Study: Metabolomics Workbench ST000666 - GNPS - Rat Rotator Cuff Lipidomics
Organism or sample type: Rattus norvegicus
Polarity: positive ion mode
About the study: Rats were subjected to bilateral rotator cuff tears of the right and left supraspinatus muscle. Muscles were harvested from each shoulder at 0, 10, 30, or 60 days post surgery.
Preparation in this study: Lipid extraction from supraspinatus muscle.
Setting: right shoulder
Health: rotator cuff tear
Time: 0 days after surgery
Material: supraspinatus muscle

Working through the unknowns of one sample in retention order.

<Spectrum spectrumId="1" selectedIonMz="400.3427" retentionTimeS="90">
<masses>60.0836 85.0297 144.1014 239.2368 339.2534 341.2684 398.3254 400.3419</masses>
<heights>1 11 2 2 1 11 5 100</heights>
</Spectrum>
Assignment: Composition C23H46NO4+; not identified further.

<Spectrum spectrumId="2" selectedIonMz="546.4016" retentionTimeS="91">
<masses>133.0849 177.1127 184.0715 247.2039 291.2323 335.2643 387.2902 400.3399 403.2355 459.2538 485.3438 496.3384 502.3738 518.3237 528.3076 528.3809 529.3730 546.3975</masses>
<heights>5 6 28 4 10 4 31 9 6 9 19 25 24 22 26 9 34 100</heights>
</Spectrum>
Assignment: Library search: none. No confident formula. Precursor loses NH3 to 529.3730.

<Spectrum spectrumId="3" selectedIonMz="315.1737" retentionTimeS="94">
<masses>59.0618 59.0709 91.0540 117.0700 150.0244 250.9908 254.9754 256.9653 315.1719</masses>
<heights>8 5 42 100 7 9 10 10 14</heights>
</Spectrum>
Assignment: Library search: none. Candidate ion formulas, none certain: C23H23O+ 0.57; C15H27N2O3S+ 0.11. If C23H23O+: assigned ions: 117.0700 C9H9+, 91.0540 C7H7+.

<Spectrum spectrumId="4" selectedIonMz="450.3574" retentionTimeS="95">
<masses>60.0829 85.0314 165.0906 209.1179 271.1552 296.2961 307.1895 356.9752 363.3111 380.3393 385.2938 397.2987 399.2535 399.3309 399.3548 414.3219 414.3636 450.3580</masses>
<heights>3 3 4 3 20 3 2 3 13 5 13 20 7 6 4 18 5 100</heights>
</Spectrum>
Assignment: Ion formula probably C27H48NO4+.

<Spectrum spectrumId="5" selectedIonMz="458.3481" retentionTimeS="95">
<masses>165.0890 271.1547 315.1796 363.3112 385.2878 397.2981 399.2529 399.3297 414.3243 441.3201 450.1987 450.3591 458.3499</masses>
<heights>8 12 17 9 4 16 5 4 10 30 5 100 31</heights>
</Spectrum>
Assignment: Ion formula probably C25H48NO6+. A better scan would help confirm this.

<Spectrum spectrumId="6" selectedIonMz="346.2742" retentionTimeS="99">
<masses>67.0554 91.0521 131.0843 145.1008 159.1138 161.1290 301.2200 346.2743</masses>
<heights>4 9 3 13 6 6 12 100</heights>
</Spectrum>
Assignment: Composition C22H36NO2+; not identified further.

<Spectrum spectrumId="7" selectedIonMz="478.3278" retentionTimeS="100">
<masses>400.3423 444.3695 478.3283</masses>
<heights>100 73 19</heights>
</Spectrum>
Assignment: Ion formula probably C24H49NO6P+. Another ion of the same compound would help confirm this.

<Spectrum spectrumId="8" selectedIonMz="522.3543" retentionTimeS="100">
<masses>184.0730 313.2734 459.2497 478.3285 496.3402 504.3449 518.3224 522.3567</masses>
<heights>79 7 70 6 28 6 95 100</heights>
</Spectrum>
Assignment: Composition C26H53NO7P+; not identified further.

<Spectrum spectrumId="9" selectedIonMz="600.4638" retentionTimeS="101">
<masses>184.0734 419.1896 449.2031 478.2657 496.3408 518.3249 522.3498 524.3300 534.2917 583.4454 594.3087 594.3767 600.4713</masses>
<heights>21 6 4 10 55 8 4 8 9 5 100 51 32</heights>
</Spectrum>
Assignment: Ion formula probably C30H66NO10+. A better scan would help confirm this. Some main peaks are unassigned, so the spectrum may be mixed.

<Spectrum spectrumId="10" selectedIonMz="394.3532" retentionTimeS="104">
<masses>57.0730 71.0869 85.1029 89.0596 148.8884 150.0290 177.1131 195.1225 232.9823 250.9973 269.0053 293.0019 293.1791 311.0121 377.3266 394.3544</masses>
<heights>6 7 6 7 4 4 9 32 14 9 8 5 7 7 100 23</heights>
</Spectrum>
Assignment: Ion formula probably C21H48NO5+. The call may need more than this one scan.
Peak assignments: 394.3544 = precursor | 377.3266 = C21H45O5+ loss of NH3 | 195.1225 = C8H19O5+

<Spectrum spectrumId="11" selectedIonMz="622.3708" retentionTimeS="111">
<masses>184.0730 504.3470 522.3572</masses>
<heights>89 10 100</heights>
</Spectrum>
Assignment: C30H57NO10P+; most likely C30H56NO10P as [M+H]+. No structure assigned. Likely class: Glycerophospholipids.
Peak assignments: 522.3572 = C26H53NO7P+ | 504.3470 = C26H51NO6P+ | 184.0730 = C5H15NO4P+

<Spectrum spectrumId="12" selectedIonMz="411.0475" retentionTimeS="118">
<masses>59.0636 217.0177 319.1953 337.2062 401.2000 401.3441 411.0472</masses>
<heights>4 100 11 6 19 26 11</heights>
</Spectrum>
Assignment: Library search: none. Candidate ion formulas, none certain: C16H15N2O9S+ 0.11.

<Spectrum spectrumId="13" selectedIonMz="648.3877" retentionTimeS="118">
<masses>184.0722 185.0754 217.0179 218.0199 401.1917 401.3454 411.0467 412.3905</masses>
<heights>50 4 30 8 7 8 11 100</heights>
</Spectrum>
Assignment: Ion formula probably C32H59NO10P+.
Peak assignments: 401.1917 = C16H34O9P+ | 184.0722 = C5H15NO4P+

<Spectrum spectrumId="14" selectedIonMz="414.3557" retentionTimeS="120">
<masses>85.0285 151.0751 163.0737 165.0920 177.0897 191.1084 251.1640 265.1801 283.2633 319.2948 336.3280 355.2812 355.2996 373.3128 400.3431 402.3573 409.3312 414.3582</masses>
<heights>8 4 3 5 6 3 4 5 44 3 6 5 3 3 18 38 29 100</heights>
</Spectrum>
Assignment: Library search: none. No confident formula. Precursor loses C3H9N to 355.2812. Fragments with one fitting formula: 85.0285 C4H5O2+.

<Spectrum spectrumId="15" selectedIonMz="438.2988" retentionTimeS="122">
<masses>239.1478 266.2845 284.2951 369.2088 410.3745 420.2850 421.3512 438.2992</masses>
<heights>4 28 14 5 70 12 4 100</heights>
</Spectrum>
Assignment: Composition C21H45NO6P+; not identified further.

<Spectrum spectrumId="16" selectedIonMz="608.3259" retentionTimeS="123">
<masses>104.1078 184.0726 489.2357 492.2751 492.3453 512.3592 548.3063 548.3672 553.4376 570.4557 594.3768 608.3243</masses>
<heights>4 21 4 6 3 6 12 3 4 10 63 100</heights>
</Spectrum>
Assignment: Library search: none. No confident formula. Precursor loses C2H4O2 to 548.3063. Fragments with one fitting formula: 104.1078 C5H14NO+.

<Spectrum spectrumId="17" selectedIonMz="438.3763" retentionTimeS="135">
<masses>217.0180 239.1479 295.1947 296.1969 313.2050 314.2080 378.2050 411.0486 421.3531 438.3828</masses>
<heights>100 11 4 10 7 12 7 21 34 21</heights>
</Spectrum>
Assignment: Ion formula probably C23H52NO6+. A better scan would help confirm this.

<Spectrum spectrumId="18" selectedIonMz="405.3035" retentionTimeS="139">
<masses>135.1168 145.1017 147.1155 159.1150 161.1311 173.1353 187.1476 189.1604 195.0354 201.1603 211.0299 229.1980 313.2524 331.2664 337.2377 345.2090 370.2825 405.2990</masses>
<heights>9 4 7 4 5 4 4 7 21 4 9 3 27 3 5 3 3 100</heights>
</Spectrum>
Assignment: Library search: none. No confident formula. Fragments with one fitting formula: 145.1017 C11H13+, 135.1168 C10H15+.

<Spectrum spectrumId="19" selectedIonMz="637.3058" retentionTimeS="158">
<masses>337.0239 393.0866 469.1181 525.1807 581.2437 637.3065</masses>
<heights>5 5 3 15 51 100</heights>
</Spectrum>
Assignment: Ion formula probably C33H51O8P2+. Another ion of the same compound would help confirm this.
Peak assignments: 581.2437 = C29H43O8P2+ loss of C4H8 | 525.1807 = C25H35O8P2+ | 469.1181 = C21H27O8P2+ | 393.0866 = C15H23O8P2+

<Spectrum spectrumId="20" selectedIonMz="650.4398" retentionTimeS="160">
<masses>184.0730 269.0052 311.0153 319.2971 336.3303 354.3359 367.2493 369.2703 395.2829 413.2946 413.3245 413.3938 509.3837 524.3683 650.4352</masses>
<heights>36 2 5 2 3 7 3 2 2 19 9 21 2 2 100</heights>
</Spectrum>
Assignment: Probably PC 25:1;O, C33H64NO9P, as [M+H]+.
Peak assignments: 650.4352 = precursor | 524.3683 = C26H55NO7P+ | 509.3837 = C30H53O6+ | 413.3245 = C24H45O5+ | 367.2493 = C21H35O5+ | 354.3359 = C22H44NO2+ | 319.2971 = C22H39O+ | 269.0052 = C7H10O9P+ | 184.0730 = C5H15NO4P+

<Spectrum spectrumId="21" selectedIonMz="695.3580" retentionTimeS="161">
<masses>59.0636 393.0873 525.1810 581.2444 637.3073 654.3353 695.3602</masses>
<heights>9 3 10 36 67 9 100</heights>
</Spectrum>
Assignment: Ion formula probably C35H57N2O8P2+. Another ion of the same compound would help confirm this.
Peak assignments: 695.3602 = precursor | 654.3353 = C33H54NO8P2+ loss of C2H3N | 637.3073 = C33H51O8P2+ loss of C2H6N2 | 581.2444 = C29H43O8P2+ | 525.1810 = C25H35O8P2+ | 393.0873 = C15H23O8P2+

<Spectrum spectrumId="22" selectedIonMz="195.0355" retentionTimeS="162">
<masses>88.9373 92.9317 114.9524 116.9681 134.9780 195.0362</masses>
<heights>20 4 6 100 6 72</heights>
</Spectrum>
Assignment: Likely inorganic or metal-containing ion.

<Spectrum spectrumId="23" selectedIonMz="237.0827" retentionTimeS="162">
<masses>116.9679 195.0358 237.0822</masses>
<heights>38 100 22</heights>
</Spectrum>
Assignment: Likely calcium adduct ion: CaC8H21O3S+.

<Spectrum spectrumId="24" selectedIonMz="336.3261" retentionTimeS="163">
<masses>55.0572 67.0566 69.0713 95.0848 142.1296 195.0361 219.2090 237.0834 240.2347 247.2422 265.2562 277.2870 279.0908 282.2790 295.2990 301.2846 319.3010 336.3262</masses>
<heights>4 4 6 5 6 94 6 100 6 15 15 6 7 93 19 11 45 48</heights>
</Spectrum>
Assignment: Composition C22H42NO+; not identified further. Another ion of the same compound would help confirm this.

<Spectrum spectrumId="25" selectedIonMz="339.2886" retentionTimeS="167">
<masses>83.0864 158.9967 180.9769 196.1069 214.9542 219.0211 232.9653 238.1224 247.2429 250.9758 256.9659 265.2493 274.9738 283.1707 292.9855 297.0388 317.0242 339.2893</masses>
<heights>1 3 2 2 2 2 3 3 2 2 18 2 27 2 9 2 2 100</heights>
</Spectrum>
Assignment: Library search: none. No confident formula. Fragments with one fitting formula: 83.0864 C6H11+.
